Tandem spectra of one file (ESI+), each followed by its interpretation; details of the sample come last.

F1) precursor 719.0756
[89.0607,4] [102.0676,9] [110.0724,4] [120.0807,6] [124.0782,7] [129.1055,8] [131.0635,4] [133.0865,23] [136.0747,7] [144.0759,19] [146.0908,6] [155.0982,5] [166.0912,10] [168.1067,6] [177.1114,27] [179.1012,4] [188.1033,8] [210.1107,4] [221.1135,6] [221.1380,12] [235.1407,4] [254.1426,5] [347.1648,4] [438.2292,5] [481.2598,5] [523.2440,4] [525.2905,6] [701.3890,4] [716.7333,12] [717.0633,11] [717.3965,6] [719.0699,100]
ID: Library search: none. Formula: undetermined. By mass alone: 146.0908 C5H12N3O2+, 120.0807 C8H10N+, 89.0607 C4H9O2+. Often a marker: 120.0807 (phenylalanine immonium); isomers are possible. Observed at 5.7 min.

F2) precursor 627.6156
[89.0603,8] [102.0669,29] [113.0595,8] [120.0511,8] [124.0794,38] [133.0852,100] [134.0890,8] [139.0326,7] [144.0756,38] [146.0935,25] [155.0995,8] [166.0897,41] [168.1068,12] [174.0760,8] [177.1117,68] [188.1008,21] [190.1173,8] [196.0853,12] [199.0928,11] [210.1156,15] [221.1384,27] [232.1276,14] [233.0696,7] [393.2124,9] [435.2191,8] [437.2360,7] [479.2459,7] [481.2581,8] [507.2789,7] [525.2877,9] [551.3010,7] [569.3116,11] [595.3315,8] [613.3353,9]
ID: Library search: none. Formula: undetermined. By mass alone: 144.0756 C5H10N3O2+, 89.0603 C4H9O2+. Observed at 5.9 min.

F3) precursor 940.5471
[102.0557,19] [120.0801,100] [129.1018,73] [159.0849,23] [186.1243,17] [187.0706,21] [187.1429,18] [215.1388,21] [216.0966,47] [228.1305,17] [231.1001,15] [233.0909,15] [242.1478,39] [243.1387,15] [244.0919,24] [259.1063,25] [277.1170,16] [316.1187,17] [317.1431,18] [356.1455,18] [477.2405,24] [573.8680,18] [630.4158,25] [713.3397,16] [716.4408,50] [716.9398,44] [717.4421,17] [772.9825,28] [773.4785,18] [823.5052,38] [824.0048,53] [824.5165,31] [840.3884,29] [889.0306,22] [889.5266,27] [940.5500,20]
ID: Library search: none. Formula: undetermined. By mass alone: 120.0801 C8H10N+, 102.0557 C4H8NO2+. Often a marker: 120.0801 (phenylalanine immonium); isomers are possible. Observed at 6.7 min.

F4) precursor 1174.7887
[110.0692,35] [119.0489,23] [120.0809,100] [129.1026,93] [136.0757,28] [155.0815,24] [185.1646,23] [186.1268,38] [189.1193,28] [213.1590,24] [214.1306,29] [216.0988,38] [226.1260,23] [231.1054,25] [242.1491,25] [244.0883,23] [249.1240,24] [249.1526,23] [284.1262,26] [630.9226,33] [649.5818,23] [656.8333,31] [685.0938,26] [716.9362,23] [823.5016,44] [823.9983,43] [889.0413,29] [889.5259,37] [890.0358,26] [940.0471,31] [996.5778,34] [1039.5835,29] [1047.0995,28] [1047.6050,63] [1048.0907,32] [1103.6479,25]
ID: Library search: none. Formula: undetermined. By mass alone: 129.1026 C6H13N2O+, 120.0809 C8H10N+. Often a marker: 120.0809 (phenylalanine immonium); isomers are possible. Observed at 6.8 min.

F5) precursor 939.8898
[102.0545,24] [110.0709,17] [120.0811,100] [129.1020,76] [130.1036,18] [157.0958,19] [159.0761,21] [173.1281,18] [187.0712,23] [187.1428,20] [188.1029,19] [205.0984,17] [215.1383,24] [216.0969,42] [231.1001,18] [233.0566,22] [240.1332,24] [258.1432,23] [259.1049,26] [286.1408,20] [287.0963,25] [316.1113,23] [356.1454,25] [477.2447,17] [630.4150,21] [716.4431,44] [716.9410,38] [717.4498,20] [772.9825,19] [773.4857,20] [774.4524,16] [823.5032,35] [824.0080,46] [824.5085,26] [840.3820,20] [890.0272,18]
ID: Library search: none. Formula: undetermined. By mass alone: 120.0811 C8H10N+, 102.0545 C4H8NO2+. Often a marker: 120.0811 (phenylalanine immonium); isomers are possible. Observed at 6.8 min.

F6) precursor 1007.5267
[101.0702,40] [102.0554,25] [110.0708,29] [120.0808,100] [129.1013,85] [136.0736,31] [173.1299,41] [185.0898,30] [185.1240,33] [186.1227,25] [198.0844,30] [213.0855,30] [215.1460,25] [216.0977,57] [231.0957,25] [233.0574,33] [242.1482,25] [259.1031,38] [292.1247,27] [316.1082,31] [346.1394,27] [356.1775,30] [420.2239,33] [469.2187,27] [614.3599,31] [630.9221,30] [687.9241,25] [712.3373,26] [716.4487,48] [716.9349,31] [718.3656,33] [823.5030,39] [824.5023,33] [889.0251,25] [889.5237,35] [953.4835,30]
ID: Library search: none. Formula: undetermined. By mass alone: 120.0808 C8H10N+, 102.0554 C4H8NO2+, 101.0702 C4H9N2O+. Often a marker: 120.0808 (phenylalanine immonium); isomers are possible. Observed at 7.0 min.

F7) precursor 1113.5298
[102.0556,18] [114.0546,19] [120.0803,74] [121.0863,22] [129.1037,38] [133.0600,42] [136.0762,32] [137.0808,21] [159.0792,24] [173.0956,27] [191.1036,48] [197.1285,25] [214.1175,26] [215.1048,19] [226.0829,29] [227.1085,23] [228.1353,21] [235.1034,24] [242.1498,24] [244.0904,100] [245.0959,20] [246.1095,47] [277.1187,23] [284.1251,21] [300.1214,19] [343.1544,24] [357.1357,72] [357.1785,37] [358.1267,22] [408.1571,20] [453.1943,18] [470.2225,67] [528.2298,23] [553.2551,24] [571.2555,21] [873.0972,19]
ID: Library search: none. Formula: undetermined. By mass alone: 136.0762 C8H10NO+, 120.0803 C8H10N+, 114.0546 C5H8NO2+, 102.0556 C4H8NO2+. Often a marker: 136.0762 (tyrosine immonium), 120.0803 (phenylalanine immonium); isomers are possible. Observed at 7.1 min.

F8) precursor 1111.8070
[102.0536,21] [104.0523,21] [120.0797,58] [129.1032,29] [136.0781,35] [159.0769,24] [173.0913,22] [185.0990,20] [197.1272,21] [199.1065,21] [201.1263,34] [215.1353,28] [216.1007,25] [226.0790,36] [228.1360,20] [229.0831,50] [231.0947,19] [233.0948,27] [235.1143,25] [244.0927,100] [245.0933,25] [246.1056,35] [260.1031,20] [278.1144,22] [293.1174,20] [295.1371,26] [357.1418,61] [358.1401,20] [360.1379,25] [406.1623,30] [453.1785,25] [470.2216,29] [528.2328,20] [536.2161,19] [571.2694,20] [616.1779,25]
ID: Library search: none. Formula: undetermined. By mass alone: 129.1032 C6H13N2O+, 102.0536 C4H8NO2+. Observed at 7.2 min.

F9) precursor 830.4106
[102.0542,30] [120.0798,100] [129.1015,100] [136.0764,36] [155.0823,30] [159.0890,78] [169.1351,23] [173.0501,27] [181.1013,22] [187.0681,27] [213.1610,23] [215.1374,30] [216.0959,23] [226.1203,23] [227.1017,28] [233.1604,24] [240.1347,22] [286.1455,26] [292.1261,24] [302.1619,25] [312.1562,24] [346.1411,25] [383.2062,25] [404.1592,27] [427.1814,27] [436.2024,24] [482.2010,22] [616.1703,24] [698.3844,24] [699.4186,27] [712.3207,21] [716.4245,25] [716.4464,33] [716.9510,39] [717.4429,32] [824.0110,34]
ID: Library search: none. Formula: undetermined. By mass alone: 136.0764 C8H10NO+, 102.0542 C4H8NO2+. Often a marker: 136.0764 (tyrosine immonium); isomers are possible. Observed at 7.3 min.

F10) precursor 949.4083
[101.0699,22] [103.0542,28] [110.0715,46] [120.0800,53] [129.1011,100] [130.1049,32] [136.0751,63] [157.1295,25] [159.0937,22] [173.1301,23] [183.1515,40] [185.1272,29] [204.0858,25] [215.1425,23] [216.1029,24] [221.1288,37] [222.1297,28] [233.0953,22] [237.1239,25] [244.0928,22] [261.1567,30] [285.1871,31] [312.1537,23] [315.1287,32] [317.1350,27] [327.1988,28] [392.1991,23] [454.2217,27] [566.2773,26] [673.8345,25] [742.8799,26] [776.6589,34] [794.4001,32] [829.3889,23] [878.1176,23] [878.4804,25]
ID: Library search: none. Formula: undetermined. By mass alone: 103.0542 C8H7+, 101.0699 C4H9N2O+. Observed at 7.6 min.

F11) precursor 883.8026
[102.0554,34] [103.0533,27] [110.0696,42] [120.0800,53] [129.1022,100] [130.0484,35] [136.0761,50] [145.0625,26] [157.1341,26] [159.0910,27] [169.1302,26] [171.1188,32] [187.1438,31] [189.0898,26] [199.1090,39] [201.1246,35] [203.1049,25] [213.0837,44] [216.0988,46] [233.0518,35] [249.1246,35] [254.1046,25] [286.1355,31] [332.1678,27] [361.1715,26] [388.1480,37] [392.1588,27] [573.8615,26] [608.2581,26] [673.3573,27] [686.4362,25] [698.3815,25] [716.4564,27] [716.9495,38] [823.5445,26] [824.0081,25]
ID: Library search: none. Formula: undetermined. By mass alone: 157.1341 C8H17N2O+, 136.0761 C8H10NO+, 102.0554 C4H8NO2+. Often a marker: 136.0761 (tyrosine immonium); isomers are possible. Observed at 7.7 min.

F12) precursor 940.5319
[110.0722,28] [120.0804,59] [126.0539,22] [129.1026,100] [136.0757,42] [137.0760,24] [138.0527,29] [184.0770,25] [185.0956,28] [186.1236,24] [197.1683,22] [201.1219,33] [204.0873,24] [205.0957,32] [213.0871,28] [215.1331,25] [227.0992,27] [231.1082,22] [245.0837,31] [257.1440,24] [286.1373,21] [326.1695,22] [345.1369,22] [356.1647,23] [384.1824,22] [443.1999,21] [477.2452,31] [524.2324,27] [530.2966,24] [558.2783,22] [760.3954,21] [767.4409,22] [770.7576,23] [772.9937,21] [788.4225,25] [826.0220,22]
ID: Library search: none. Formula: undetermined. By mass alone: 129.1026 C6H13N2O+, 120.0804 C8H10N+. Often a marker: 120.0804 (phenylalanine immonium); isomers are possible. Observed at 8.1 min.

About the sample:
Organism: Homo sapiens
MS platform: maXis
Sample: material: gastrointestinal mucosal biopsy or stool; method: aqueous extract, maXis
Data set: Human dataset
